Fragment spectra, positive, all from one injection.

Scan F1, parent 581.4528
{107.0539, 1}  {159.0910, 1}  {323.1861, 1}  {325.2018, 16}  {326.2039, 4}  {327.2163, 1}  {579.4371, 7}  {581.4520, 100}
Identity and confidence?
Formula candidates: C33H61N2O6+ (70% of fragment height). Elutes at 10.5 min.

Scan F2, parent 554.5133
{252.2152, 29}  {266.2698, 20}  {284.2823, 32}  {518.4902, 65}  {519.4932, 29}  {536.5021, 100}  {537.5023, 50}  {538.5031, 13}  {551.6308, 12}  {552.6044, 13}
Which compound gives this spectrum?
Mass differences fit H2O to 536.5021, 2 H2O to 518.4902. Elutes at 10.2 min.

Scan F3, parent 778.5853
{184.0519, 19} [C12H8O2+•]  {185.0546, 4}  {355.0546, 2}  {639.5320, 8} [C40H72NaO4+]  {640.5351, 2}  {775.5347, 5}  {775.6572, 2}  {776.5605, 5}  {776.6575, 4}  {778.5841, 100} [C43H81NNaO9+ precursor]
Best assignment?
Ion formula probably C43H81NNaO9+. Another ion of the same compound would help confirm this. Elutes at 9.9 min.

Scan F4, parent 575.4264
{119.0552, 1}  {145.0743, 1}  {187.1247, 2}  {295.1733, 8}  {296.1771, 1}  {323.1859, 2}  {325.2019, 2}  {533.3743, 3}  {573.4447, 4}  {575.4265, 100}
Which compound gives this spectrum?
Unknown. Elutes at 9.7 min.

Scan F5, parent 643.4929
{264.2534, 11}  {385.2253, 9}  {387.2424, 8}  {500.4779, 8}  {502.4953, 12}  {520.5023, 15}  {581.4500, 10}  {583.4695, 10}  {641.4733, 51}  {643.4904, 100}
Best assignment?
Ion formula probably C38H68NaO6+. A better scan would help confirm this. Elutes at 10.1 min.

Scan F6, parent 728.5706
{184.0505, 17}  {259.2266, 11} [C15H31O3+]  {276.2549, 55}  {277.2567, 13}  {309.2289, 21} [C18H31NO3+•]  {313.2612, 100}  {314.2636, 21}  {530.4909, 15}  {547.4695, 11}  {548.4985, 10}
Best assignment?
A weak lead: HexCer 35:2;O3, C41H77NO9, [M+H]+. Elutes at 9.2 min.

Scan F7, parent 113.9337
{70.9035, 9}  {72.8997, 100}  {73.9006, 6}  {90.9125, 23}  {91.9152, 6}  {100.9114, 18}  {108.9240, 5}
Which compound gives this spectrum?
Likely inorganic or metal-containing ion. Elutes at 12.5 min.

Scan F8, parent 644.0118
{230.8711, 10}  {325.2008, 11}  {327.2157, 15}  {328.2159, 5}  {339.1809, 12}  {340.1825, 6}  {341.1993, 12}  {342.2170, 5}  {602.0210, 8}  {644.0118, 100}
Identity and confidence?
Likely inorganic or metal-containing ion. A better scan would help confirm this. Elutes at 12.5 min.

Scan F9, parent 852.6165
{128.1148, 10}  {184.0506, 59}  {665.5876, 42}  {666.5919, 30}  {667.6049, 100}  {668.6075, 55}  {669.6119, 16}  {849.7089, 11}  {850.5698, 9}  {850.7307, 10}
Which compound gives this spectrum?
Ion formula probably C48H87NO9P+. Elutes at 9.8 min.

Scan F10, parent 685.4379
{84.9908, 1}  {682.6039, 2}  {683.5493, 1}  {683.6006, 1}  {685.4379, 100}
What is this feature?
Composition C42H63NaO4P+; not identified further. Another ion of the same compound would help confirm this. Elutes at 11.1 min.

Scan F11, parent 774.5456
{120.9358, 31}  {163.9836, 59}  {184.0506, 44}  {463.2156, 22}  {633.5231, 32}  {634.5269, 22}  {731.4999, 82} [C41H73NaO7P+]  {732.5029, 49}  {772.5756, 34}  {774.5446, 100} [C43H78NNaO7P+ precursor]
Annotation?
A weak lead: PE O-38:5, C43H78NO7P, [M+Na]+. Another ion of the same compound would help confirm this. Elutes at 12.2 min.

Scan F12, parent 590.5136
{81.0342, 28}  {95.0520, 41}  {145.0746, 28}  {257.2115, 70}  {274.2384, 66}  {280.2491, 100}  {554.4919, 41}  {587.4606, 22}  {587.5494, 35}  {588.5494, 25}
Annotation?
Mass differences fit 2 H2O to 554.4919. Elutes at 10.0 min.

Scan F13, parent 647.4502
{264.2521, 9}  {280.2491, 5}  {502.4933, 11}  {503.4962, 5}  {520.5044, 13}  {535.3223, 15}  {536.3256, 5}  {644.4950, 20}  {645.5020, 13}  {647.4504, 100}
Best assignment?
Ion formula probably C36H64NaO8+. A better scan would help confirm this. Elutes at 10.0 min.

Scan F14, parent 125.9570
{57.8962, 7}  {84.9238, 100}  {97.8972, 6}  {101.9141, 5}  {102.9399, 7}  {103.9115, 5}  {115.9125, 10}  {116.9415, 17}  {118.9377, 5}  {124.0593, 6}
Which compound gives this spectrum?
Likely inorganic or metal-containing ion. Elutes at 12.4 min.

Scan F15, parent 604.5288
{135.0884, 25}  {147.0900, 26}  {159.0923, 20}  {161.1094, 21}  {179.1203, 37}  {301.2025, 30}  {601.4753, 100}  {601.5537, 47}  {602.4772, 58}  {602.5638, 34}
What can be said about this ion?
Small ions: 159.0923 C10H11N2+. Often a marker: 159.0923 (tryptophan immonium); isomers are possible. Elutes at 10.4 min.

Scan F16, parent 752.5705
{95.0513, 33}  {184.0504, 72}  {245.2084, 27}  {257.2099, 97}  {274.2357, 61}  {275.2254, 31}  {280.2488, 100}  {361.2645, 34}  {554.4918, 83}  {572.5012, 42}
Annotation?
Ion formula probably C43H78NO9+. Elutes at 9.4 min.

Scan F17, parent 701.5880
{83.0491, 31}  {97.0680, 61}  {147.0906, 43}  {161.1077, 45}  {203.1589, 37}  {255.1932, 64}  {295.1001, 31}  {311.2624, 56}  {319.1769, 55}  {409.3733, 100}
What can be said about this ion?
Small ions: 161.1077 C10H13N2+, 83.0491 C5H7O+. Elutes at 10.6 min.

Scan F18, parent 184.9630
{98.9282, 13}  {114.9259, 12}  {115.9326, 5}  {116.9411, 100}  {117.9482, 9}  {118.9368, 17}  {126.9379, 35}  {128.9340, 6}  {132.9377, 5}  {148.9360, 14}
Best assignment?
Likely inorganic or metal-containing ion. Elutes at 12.3 min.

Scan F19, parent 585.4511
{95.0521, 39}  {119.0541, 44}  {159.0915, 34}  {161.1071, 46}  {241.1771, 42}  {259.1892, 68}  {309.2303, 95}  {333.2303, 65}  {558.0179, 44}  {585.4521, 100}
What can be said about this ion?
Small ions: 161.1071 C10H13N2+, 159.0915 C10H11N2+. Often a marker: 159.0915 (tryptophan immonium); isomers are possible. Elutes at 8.9 min.

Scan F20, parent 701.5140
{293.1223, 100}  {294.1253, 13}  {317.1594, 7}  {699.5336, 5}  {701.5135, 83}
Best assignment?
Formula candidates: C39H74O8P+ (79% of fragment height); C38H73N2O7S+ (85% of fragment height). Elutes at 12.1 min.

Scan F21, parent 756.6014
{184.0497, 46}  {259.2252, 18}  {276.2540, 100} [C15H34NO3+]  {277.2578, 22}  {279.0709, 15} [C10H15O9+]  {297.0810, 15}  {300.2763, 14}  {558.5198, 26}  {559.5244, 17} [C41H67+]  {560.5372, 13}
Best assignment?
Ion formula probably C43H82NO9+. A better scan would help confirm this. Elutes at 9.9 min.

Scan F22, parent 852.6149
{85.0655, 14} [C5H9O+]  {184.0505, 67}  {665.5896, 33}  {666.5865, 20}  {667.6027, 100} [C45H79O3+]  {668.6085, 55} [C41H83NO3P+]  {669.6093, 9}  {687.4863, 22}  {688.4825, 7}  {850.7231, 9}
Annotation?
Ion formula probably C48H87NO9P+. Elutes at 9.1 min.

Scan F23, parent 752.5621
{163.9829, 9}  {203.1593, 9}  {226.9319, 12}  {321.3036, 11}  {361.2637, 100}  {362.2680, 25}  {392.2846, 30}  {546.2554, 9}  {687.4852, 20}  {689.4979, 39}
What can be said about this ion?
Ion formula probably C43H79NO7P+. A better scan would help confirm this. Elutes at 12.2 min.

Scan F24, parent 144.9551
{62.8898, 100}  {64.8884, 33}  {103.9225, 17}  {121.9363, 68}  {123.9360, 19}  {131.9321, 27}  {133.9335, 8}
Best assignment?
Likely inorganic or metal-containing ion. Elutes at 12.2 min.

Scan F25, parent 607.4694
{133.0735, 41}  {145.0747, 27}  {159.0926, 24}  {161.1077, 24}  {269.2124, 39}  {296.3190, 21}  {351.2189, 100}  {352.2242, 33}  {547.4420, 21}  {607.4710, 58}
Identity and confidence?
Ion formula probably C38H64NaO4+. A better scan would help confirm this. Some main peaks are unassigned, so the spectrum may be mixed. Elutes at 11.6 min.

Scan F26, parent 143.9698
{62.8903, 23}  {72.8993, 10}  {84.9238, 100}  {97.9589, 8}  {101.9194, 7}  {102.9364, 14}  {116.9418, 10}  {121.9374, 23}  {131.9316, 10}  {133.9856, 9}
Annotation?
Likely inorganic or metal-containing ion. Elutes at 12.3 min.

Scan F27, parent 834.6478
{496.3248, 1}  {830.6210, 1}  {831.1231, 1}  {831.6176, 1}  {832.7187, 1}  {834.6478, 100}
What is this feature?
Ion formula probably C47H89NNaO9+. Another ion of the same compound would help confirm this. Elutes at 11.2 min.

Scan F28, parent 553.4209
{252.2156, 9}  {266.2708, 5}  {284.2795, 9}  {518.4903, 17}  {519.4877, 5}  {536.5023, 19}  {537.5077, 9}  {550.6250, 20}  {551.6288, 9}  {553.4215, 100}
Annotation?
Not annotated. Elutes at 10.2 min.

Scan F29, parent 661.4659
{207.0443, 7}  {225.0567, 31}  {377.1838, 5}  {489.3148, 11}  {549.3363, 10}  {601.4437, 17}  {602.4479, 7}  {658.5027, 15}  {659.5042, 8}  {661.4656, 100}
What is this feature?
Ion formula probably C37H66NaO8+. Elutes at 10.2 min.

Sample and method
Sample origin: Sarcophyton glaucum
MS platform: maXis
Preparation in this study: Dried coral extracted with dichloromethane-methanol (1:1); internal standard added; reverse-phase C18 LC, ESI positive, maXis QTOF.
Genotype: clade D
Latitude and longitude as deposited: 7.18 N, 134.36 E
Method: C18 reverse phase, ESI positive, maXis
Material: soft coral tissue, dried
Extract: dichloromethane-methanol (1:1)
Data set: Sarcophyton coral samples from Palau
